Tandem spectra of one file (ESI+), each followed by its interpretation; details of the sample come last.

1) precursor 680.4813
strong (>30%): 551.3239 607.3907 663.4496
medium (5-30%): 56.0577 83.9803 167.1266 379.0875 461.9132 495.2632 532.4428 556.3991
Tentatively Tris(2,4-di-tert-butylphenyl)phosphate, CC(C)(C)c1ccc(OP(=O)(Oc2ccc(C(C)(C)C)cc2C(C)(C)C)Oc2ccc(C(C)(C)C)cc2C(C)(C)C)c(C(C)(C)C)c1 (C42H63O4P, [M+NH4]+). Likely class: Organic phosphoric acids and derivatives.
Assigned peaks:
495.2632 C30H40O4P+ (loss of C12H27N)
551.3239 C34H48O4P+ (loss of C8H19N)
607.3907 C38H56O4P+ (loss of C4H11N)
663.4496 C42H64O4P+ (loss of NH3)
Possible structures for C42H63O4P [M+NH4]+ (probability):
Tris(2,4-di-tert-butylphenyl)phosphate, CC(C)(C)c1ccc(OP(=O)(Oc2ccc(C(C)(C)C)cc2C(C)(C)C)Oc2ccc(C(C)(C)C)cc2C(C)(C)C)c(C(C)(C)C)c1: 69%
tris(3,5-ditert-butylphenyl) phosphate, CC(C)(C)c1cc(OP(=O)(Oc2cc(C(C)(C)C)cc(C(C)(C)C)c2)Oc2cc(C(C)(C)C)cc(C(C)(C)C)c2)cc(C(C)(C)C)c1: 4%
not listed: 27%

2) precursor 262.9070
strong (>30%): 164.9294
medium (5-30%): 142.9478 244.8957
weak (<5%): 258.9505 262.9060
Reads as inorganic or metal-containing ion.

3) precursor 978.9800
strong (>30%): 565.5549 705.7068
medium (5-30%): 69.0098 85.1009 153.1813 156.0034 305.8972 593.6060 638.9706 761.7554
Tentative composition C63H128NO5+.
Assigned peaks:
85.1009 C6H13+
565.5549 C37H73O3+
705.7068 C47H93O3+

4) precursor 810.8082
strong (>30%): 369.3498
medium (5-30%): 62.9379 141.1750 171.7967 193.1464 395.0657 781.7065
Tentative composition C55H104NO2+.
Assigned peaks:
193.1464 C12H19NO+•
369.3498 C27H45+
Possible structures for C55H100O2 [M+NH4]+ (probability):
CCCCCCCCCCCCCCCCCCCCCCCCCCCC(=O)OC1CCC2(C)C(=CCC3C2CCC2(C)C(C(C)CCCC(C)C)CCC32)C1: 43%
not listed: 57%

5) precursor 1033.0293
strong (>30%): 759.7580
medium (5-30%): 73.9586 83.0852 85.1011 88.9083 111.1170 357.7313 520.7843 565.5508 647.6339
No formula scored well. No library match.

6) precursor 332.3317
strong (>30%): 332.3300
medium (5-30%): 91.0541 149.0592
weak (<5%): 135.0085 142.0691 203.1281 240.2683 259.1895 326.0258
Ion formula C23H42N+; adduct and structure open.

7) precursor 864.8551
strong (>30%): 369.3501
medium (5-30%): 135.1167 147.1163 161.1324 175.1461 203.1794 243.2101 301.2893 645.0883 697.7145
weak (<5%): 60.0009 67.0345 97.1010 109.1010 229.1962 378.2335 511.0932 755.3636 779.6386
Tentative composition C59H110NO2+.
Assigned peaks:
135.1167 C10H15+
147.1163 C11H15+
161.1324 C12H17+
203.1794 C15H23+
243.2101 C18H27+
301.2893 C22H37+
369.3501 C27H45+

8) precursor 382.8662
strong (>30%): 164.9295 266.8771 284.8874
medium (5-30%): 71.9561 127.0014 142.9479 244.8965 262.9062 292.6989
Reads as inorganic or metal-containing ion.

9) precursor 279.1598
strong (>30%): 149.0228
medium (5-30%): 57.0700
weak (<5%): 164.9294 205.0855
Tentatively Dibutyl phthalate, CCCCOC(=O)c1ccccc1C(=O)OCCCC or a related isomer (C16H22O4, [M+H]+). Likely class: Benzene and substituted derivatives.
Assigned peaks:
57.0700 C4H9+
149.0228 C8H5O3+ (loss of C8H18O)
Possible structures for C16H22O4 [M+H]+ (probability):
Dibutyl phthalate, CCCCOC(=O)c1ccccc1C(=O)OCCCC: 55%
Diisobutyl phthalate, CC(C)COC(=O)c1ccccc1C(=O)OCC(C)C: 11%
not listed: 34%

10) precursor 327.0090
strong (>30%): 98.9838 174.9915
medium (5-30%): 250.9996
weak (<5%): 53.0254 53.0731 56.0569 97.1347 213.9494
Tentative composition C9H19Cl3O4P+.
Possible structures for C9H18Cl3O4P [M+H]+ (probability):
Tris(2-chloropropyl) phosphate, CC(Cl)COP(=O)(OCC(C)Cl)OCC(C)Cl: 39%
Tris(1-chloro-2-propyl)phosphate, CC(CCl)OP(=O)(OC(C)CCl)OC(C)CCl: 17%
bis(1-chloropropan-2-yl) 2-chloropropyl phosphate, CC(Cl)COP(=O)(OC(C)CCl)OC(C)CCl: 6%
1-chloropropan-2-yl bis(2-chloropropyl) phosphate, CC(Cl)COP(=O)(OCC(C)Cl)OC(C)CCl: 4%
Tris(3-chloropropyl) phosphate, O=P(OCCCCl)(OCCCCl)OCCCCl: 4%
not listed: 30%

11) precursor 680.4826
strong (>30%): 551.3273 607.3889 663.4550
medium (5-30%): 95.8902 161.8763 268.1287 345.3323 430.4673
Tentatively Tris(2,4-di-tert-butylphenyl)phosphate, CC(C)(C)c1ccc(OP(=O)(Oc2ccc(C(C)(C)C)cc2C(C)(C)C)Oc2ccc(C(C)(C)C)cc2C(C)(C)C)c(C(C)(C)C)c1 (C42H63O4P, [M+NH4]+). A better scan would help confirm this.
Assigned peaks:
551.3273 C34H48O4P+ (loss of C8H19N)
607.3889 C38H56O4P+ (loss of C4H11N)
Possible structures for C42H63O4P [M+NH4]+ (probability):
Tris(2,4-di-tert-butylphenyl)phosphate, CC(C)(C)c1ccc(OP(=O)(Oc2ccc(C(C)(C)C)cc2C(C)(C)C)Oc2ccc(C(C)(C)C)cc2C(C)(C)C)c(C(C)(C)C)c1: 61%
tris(3,5-ditert-butylphenyl) phosphate, CC(C)(C)c1cc(OP(=O)(Oc2cc(C(C)(C)C)cc(C(C)(C)C)c2)Oc2cc(C(C)(C)C)cc(C(C)(C)C)c2)cc(C(C)(C)C)c1: 3%
not listed: 36%

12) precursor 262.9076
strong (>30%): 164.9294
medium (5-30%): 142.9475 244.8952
Reads as inorganic or metal-containing ion.

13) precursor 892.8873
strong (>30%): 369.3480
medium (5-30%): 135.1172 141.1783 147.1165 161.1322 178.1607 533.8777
No formula scored well. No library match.

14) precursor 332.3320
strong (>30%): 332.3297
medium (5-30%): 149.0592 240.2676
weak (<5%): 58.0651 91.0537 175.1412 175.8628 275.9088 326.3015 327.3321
Ion formula C23H42N+; adduct and structure open.

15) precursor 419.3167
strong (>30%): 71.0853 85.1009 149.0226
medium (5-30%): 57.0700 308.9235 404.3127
Formula candidates: C26H43O4+, score 0.27. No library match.

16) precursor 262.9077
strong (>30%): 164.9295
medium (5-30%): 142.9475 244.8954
Reads as inorganic or metal-containing ion.

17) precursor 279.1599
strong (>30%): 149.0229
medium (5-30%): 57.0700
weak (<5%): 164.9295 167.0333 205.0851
Tentatively Dibutyl phthalate, CCCCOC(=O)c1ccccc1C(=O)OCCCC or a related isomer (C16H22O4, [M+H]+). Likely class: Benzene and substituted derivatives.
Assigned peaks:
57.0700 C4H9+
149.0229 C8H5O3+ (loss of C8H18O)
Possible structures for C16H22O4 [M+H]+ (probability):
Dibutyl phthalate, CCCCOC(=O)c1ccccc1C(=O)OCCCC: 55%
Diisobutyl phthalate, CC(C)COC(=O)c1ccccc1C(=O)OCC(C)C: 11%
not listed: 34%

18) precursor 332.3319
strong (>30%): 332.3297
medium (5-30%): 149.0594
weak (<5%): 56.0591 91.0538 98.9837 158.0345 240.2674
Ion formula C23H42N+; adduct and structure open.

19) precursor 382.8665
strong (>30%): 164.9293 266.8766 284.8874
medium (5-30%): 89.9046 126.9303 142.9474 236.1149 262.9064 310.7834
Reads as inorganic or metal-containing ion.

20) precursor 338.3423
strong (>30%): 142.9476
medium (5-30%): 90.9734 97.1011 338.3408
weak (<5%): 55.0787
Tentative composition C22H44NO+. Some main peaks are unassigned, so the spectrum may be mixed.

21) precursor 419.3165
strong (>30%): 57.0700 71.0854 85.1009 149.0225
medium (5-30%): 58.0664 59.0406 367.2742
No formula scored well. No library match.

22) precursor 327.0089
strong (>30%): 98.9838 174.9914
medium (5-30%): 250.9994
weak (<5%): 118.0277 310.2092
Tentative composition C9H19Cl3O4P+.
Possible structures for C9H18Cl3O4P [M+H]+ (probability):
Tris(2-chloropropyl) phosphate, CC(Cl)COP(=O)(OCC(C)Cl)OCC(C)Cl: 39%
Tris(1-chloro-2-propyl)phosphate, CC(CCl)OP(=O)(OC(C)CCl)OC(C)CCl: 17%
bis(1-chloropropan-2-yl) 2-chloropropyl phosphate, CC(Cl)COP(=O)(OC(C)CCl)OC(C)CCl: 6%
1-chloropropan-2-yl bis(2-chloropropyl) phosphate, CC(Cl)COP(=O)(OCC(C)Cl)OC(C)CCl: 4%
Tris(3-chloropropyl) phosphate, O=P(OCCCCl)(OCCCCl)OCCCCl: 4%
not listed: 30%

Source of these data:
Species: Homo sapiens
Acquired on: Thermo Q Exactive Orbitrap
Preparation in this study: Monophasic extraction of cell plates with butanol-methanol 1:1; reversed-phase Acquity CSH C18 (100 x 2.1 mm, 1.7 um) on Q Exactive Orbitrap, positive mode.
Strain: CWR22res
Genotype: empty vector control
Extract: butanol-methanol 1:1
Material: prostate cancer cells
Run details: condition: CWR22res_EV
Title: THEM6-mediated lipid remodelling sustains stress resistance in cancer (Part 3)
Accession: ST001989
